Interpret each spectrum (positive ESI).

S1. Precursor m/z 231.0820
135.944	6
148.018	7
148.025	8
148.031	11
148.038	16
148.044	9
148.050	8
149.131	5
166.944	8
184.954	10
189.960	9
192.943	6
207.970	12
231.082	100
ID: Not annotated. RT = 0.8 min

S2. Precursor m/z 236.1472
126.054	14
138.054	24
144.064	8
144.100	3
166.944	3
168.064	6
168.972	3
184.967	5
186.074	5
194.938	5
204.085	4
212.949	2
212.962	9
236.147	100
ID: Small ions: 144.100 C7H14NO2+. RT = 0.9 min

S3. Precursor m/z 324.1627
130.085	30	C6H12NO2+
146.079	12	C6H12NO3+
148.022	11	C4H6NO5+
148.028	14
148.035	30
148.041	18
148.047	13
148.053	12
149.022	17	C8H5O3+
160.095	30	C7H14NO3+
274.126	11	C12H20NO6+ (loss of CH6O2)
292.137	11	C12H22NO7+ (loss of CH4O)
306.152	53	C13H24NO7+ (loss of H2O)
324.162	100	precursor
ID: Ion formula probably C13H26NO8+. Estimated probability 0.57. RT = 0.9 min

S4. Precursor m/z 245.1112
137.070	4	C7H9N2O+
149.131	1
150.077	2
151.085	1	C8H11N2O+ (loss of C2H6O4)
184.082	4	C8H12N2O3+•
186.098	31
197.090	3	C9H13N2O3+ (loss of CH4O2)
199.106	2	C9H15N2O3+ (loss of CH2O2)
204.024	2
209.090	5	C10H13N2O3+ (loss of 2 H2O)
221.929	1
227.101	2	C10H15N2O4+ (loss of H2O)
230.087	16	C9H14N2O5+•
245.111	100	precursor
ID: [M+H]+ of C10H16N2O5, probably Palythine, COC1=C(NCC(=O)O)CC(O)(CO)CC1=N. Estimated probability 0.78. RT = 0.9 min.
Ranked candidates for C10H16N2O5 [M+H]+: Palythine, COC1=C(NCC(=O)O)CC(O)(CO)CC1=N: 78%; not listed: 22%

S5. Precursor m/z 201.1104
123.079	5	C8H11O+ (loss of C2H6O3)
129.053	100	C6H9O3+ (loss of C4H8O)
131.973	4
132.957	7
135.944	5
137.058	5	C8H9O2+ (loss of C2H8O2)
137.963	5
147.064	49	C6H11O4+ (loss of C4H6)
151.074	5	C9H11O2+ (loss of CH6O2)
155.973	12
177.954	11
183.100	16	C10H15O3+ (loss of H2O)
186.098	5
201.110	23	precursor
ID: Likely formula C10H16O4 ([M+H]+, ion C10H17O4+). Estimated probability 0.84. RT = 1.0 min

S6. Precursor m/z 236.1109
126.054	49	C6H8NO2+
127.038	3
138.054	100	C7H8NO2+ (loss of C2H10O4)
140.069	3
144.064	35	C6H10NO3+ (loss of C3H8O3)
158.079	3
168.064	19	C8H10NO3+ (loss of CH8O3)
171.980	2
186.074	18	C8H12NO4+ (loss of CH6O2)
192.100	3
204.084	20	C8H14NO5+ (loss of CH4O)
218.079	3
218.100	4
218.115	4
ID: [M+H]+ of C9H17NO6; probably Methyl 2-acetamido-2-deoxy-glucopyranoside, COC1OC(CO)C(O)C(O)C1NC(C)=O or a near isomer. Likely class: Organooxygen compounds. Estimated probability 0.74. RT = 1.0 min

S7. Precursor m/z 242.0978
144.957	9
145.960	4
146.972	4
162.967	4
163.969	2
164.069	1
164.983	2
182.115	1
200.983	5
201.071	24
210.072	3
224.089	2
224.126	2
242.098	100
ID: Composition C9H17NNaO5+; not identified further. Another ion of the same compound would help confirm this. RT = 1.1 min

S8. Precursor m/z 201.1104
123.079	7	C8H11O+ (loss of C2H6O3)
129.053	100	C6H9O3+ (loss of C4H8O)
131.973	9
132.957	11
135.944	6
141.957	5
147.064	69	C6H11O4+ (loss of C4H6)
153.954	5
155.973	21
159.968	5
177.955	15
183.100	21	C10H15O3+ (loss of H2O)
184.095	7
201.110	28	precursor
ID: Likely formula C10H16O4 ([M+H]+, ion C10H17O4+). Estimated probability 0.85. RT = 1.1 min

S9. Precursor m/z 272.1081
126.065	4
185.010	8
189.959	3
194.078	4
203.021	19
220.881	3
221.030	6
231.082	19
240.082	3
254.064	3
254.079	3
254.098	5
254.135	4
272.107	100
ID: Composition C10H19NNaO6+; not identified further. Another ion of the same compound would help confirm this. RT = 1.1 min

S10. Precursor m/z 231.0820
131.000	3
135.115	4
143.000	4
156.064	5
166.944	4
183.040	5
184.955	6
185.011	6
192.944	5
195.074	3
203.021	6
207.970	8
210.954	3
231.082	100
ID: Ion formula probably C8H16NaO6+. This spectrum alone may not be enough to confirm it. RT = 1.2 min

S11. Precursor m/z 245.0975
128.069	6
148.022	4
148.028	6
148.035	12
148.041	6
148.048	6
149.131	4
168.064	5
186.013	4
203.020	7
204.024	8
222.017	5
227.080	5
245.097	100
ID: Small ions: 168.064 C8H10NO3+. RT = 1.2 min

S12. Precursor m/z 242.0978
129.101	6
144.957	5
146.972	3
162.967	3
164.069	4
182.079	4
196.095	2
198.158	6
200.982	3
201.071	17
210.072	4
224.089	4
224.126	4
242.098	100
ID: Composition C9H17NNaO5+; not identified further. Another ion of the same compound would help confirm this. RT = 1.2 min

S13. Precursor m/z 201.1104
123.079	6	C8H11O+ (loss of C2H6O3)
129.053	100	C6H9O3+ (loss of C4H8O)
131.973	8
132.957	12
135.944	10
141.053	5	C7H9O3+ (loss of C3H8O)
144.010	7
147.064	64	C6H11O4+ (loss of C4H6)
153.954	7
155.973	18
168.034	4
177.954	15
183.100	19	C10H15O3+ (loss of H2O)
201.110	31	precursor
ID: Likely formula C10H16O4 ([M+H]+, ion C10H17O4+). Estimated probability 0.84. RT = 1.2 min

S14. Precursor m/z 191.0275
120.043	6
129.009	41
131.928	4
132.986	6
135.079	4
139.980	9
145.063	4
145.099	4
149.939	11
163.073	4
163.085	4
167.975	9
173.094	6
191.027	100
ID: Reads as calcium adduct ion (CaC5H13NO2S+). Estimated probability 0.51. RT = 1.2 min

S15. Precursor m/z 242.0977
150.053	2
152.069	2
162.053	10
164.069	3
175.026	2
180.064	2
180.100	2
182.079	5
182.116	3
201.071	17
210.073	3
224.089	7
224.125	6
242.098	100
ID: Composition C9H17NNaO5+; not identified further. Another ion of the same compound would help confirm this. RT = 1.3 min

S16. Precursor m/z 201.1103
123.079	8	C8H11O+ (loss of C2H6O3)
129.053	100	C6H9O3+ (loss of C4H8O)
130.085	6
131.973	8
132.957	8
135.944	7
139.037	5	C7H7O3+ (loss of C3H10O)
147.064	59	C6H11O4+ (loss of C4H6)
151.074	6	C9H11O2+ (loss of CH6O2)
153.954	7
155.973	13
177.954	11
183.100	17	C10H15O3+ (loss of H2O)
201.110	24	precursor
ID: Likely formula C10H16O4 ([M+H]+, ion C10H17O4+). Estimated probability 0.84. RT = 1.3 min

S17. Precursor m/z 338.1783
126.054	2
128.069	4
130.085	7	C6H12NO2+
142.085	10	C7H12NO2+
144.100	5	C7H14NO2+
146.080	7	C6H12NO3+
160.095	100	C7H14NO3+
174.111	3
234.095	2
288.141	4
306.152	41	C13H24NO7+ (loss of CH4O)
320.125	2
320.167	10	C14H26NO7+ (loss of H2O)
338.177	46	precursor
ID: Composition C14H28NO8+; not identified further. This scan alone may not settle the call. Estimated probability 0.94. RT = 1.4 min

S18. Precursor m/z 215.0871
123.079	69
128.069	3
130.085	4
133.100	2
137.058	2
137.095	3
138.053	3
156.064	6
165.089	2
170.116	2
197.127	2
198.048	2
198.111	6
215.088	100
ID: Small ions: 156.064 C7H10NO3+. RT = 1.4 min

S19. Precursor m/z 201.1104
123.079	9	C8H11O+ (loss of C2H6O3)
129.053	100	C6H9O3+ (loss of C4H8O)
131.973	7
132.957	8
135.944	11
139.020	27
141.053	8	C7H9O3+ (loss of C3H8O)
147.064	54	C6H11O4+ (loss of C4H6)
155.973	12
175.117	14
177.955	12
183.054	10
183.100	19	C10H15O3+ (loss of H2O)
201.110	28	precursor
ID: Likely formula C10H16O4 ([M+H]+, ion C10H17O4+). Estimated probability 0.81. RT = 1.5 min

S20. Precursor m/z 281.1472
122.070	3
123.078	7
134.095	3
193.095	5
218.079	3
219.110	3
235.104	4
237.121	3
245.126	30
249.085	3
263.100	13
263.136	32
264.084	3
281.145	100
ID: Precursor loses H2O to 263.136, 2 H2O to 245.126, C2H6O to 235.104. Small ions: 134.095 C9H12N+, 122.070 C6H8N3+. RT = 1.6 min

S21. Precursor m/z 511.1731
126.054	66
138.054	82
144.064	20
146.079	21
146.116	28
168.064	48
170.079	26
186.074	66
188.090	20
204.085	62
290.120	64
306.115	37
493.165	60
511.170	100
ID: Candidate ion formulas, none certain: C19H31N2O14+, score 0.71. The first would be C19H30N2O14 as [M+H]+. Under C19H31N2O14+: assigned ions: 306.115 C12H20NO8+, 290.120 C12H20NO7+, 204.085 C8H14NO5+, 188.090 C8H14NO4+, 186.074 C8H12NO4+, 170.079 C8H12NO3+, 168.064 C8H10NO3+, 146.116 C7H16NO2+, 146.079 C6H12NO3+, 144.064 C6H10NO3+, 138.054 C7H8NO2+, 126.054 C6H8NO2+. RT = 1.6 min

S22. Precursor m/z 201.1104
123.079	10	C8H11O+ (loss of C2H6O3)
129.053	100	C6H9O3+ (loss of C4H8O)
132.957	8
135.944	11
141.053	6	C7H9O3+ (loss of C3H8O)
147.064	54	C6H11O4+ (loss of C4H6)
148.031	7
148.038	11
148.044	6
153.954	7
155.973	9
177.954	11
183.099	17	C10H15O3+ (loss of H2O)
201.110	23	precursor
ID: Likely formula C10H16O4 ([M+H]+, ion C10H17O4+). Estimated probability 0.82. RT = 1.6 min

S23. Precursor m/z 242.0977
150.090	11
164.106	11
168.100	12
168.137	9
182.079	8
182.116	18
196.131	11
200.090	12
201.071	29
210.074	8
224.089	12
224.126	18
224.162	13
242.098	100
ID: Composition C9H17NNaO5+; not identified further. Another ion of the same compound would help confirm this. RT = 1.7 min

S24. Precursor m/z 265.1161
137.095	6	C9H13O+
203.116	5	C12H15N2O+ (loss of CH2O3)
205.094	6	C11H13N2O2+ (loss of C2H4O2)
219.111	8	C12H15N2O2+ (loss of CH2O2)
220.095	5	C12H14NO3+ (loss of CH3NO)
221.125	4	C12H17N2O2+ (loss of CO2)
229.094	5
237.120	5	C12H17N2O3+ (loss of CO)
247.069	4
247.104	30
247.141	7
248.089	7	C13H14NO4+ (loss of NH3)
248.125	5
265.114	100	precursor
ID: Composition C13H17N2O4+; not identified further. Estimated probability 1.00. RT = 1.7 min

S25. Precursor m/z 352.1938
130.085	15	C6H12NO2+
132.101	25	C6H14NO2+
136.074	13	C8H10NO+
142.085	26	C7H12NO2+
155.080	13
156.100	12	C8H14NO2+
160.095	65	C7H14NO3+
174.111	100	C8H16NO3+
197.090	13
320.167	46	C14H26NO7+ (loss of CH4O)
334.086	15
334.138	25
335.121	19
352.192	97	precursor
ID: Ion formula probably C15H30NO8+. Estimated probability 0.52. RT = 1.7 min

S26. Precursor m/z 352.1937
130.085	7	C6H12NO2+
132.101	13	C6H14NO2+
142.085	26	C7H12NO2+
143.069	9	C7H11O3+
160.095	100	C7H14NO3+
174.111	72	C8H16NO3+
307.119	15
311.121	9
320.167	29	C14H26NO7+ (loss of CH4O)
334.086	17
334.127	14
334.138	22
334.163	7
335.120	19
ID: Likely formula C15H29NO8 ([M+H]+, ion C15H30NO8+). Estimated probability 0.74. RT = 1.8 min.
Ranked candidates for C15H29NO8 [M+H]+: COC1OC(CO)C(OC2OC(CO)C(C)C(O)C2N)C(O)C1C: 11%; not listed: 89%

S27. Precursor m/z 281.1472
136.060	9
162.039	6
176.105	2	C11H14NO+
179.116	2	C10H15N2O+
193.131	6	C11H17N2O+ (loss of C3H4O3)
207.110	2	C11H15N2O2+ (loss of C3H6O2)
219.147	3	C13H19N2O+ (loss of CH2O3)
221.126	2	C12H17N2O2+ (loss of C2H4O2)
235.141	2	C13H19N2O2+ (loss of CH2O2)
237.121	3	C12H17N2O3+ (loss of C2H4O)
245.126	27	C14H17N2O2+ (loss of 2 H2O)
263.100	5
263.136	21	C14H19N2O3+ (loss of H2O)
281.146	100	precursor
ID: Ion formula probably C14H21N2O4+. Estimated probability 0.57. RT = 1.8 min

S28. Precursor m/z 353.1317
160.095	9	C7H14NO3+
275.100	7	C14H15N2O4+ (loss of C2H6O3)
289.118	9
291.132	8	C15H19N2O4+ (loss of CH2O3)
303.094	8	C15H15N2O5+ (loss of CH6O2)
307.127	13
317.113	12
321.104	9	C15H17N2O6+ (loss of CH4O)
321.171	7
335.085	8
335.121	51	C16H19N2O6+ (loss of H2O)
335.157	15
336.102	7
353.132	100	precursor
ID: Ion formula probably C16H21N2O7+. This scan alone may not settle the call. Estimated probability 0.80. RT = 1.9 min

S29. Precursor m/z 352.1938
132.101	7	C6H14NO2+
136.074	4	C8H10NO+
142.085	10	C7H12NO2+
144.100	7	C7H14NO2+
160.095	100	C7H14NO3+
174.111	59	C8H16NO3+
306.092	3
311.122	4
320.167	43	C14H26NO7+ (loss of CH4O)
334.086	5
334.127	6
334.142	3
335.121	5
352.192	53	precursor
ID: Likely formula C15H29NO8 ([M+H]+, ion C15H30NO8+). Estimated probability 0.76. RT = 1.9 min.
Ranked candidates for C15H29NO8 [M+H]+: COC1OC(CO)C(OC2OC(CO)C(C)C(O)C2N)C(O)C1C: 11%; not listed: 89%

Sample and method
Listed for the study as a whole: Synechococcus, environmental samples
MS platform: Orbitrap Fusion
Preparation in this study: Solid-phase extraction (PPL) of marine DOM; LC-MS/MS in positive mode on an Orbitrap Fusion.
Method: positive mode MS2, Orbitrap Fusion
Material: algal extract diluted in marine DOM
Data set: DOM Interlab-LCMS 2021 - lab20
MassIVE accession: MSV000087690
